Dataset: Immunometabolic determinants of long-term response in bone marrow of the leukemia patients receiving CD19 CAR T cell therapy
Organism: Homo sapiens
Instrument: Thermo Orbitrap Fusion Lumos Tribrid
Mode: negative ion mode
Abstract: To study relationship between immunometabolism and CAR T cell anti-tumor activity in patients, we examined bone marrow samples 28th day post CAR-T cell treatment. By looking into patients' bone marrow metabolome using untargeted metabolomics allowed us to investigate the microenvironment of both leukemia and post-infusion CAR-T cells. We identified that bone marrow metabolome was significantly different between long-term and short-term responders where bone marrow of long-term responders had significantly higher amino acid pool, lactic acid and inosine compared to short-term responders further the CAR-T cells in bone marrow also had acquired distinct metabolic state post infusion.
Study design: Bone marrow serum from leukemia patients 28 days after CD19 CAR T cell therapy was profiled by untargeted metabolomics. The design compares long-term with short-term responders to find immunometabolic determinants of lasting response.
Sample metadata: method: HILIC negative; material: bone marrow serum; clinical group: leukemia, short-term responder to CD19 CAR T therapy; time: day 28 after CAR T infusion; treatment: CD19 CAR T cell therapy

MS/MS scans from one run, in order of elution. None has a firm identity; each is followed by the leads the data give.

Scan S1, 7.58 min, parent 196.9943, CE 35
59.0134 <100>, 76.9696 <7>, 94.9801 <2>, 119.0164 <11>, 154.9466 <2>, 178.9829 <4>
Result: Formula candidates: C5H9O4S2- (score 0.68, explains 100%). The first would be C5H10O4S2 as [M-H]-. Under C5H9O4S2-: fragments: 178.9829 C5H7O3S2-, 119.0164 C4H7O2S-, 76.9696 CHO2S-, 59.0134 C2H3O2-. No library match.

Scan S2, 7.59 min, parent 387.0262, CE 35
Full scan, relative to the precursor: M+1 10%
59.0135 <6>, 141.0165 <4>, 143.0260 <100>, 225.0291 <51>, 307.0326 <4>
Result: Reads as salt cluster ion (C10H15O10Na4-). A better scan would help confirm this. Confidence 0.84.

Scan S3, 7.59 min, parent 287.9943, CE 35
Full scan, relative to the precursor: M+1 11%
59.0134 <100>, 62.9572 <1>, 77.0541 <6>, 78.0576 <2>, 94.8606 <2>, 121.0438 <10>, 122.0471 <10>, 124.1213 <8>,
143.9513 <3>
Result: Fragments with one fitting formula: 59.0134 C2H3O2-. Formula candidates: C8H8N3O5P2- (score 0.24, explains 43%). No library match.
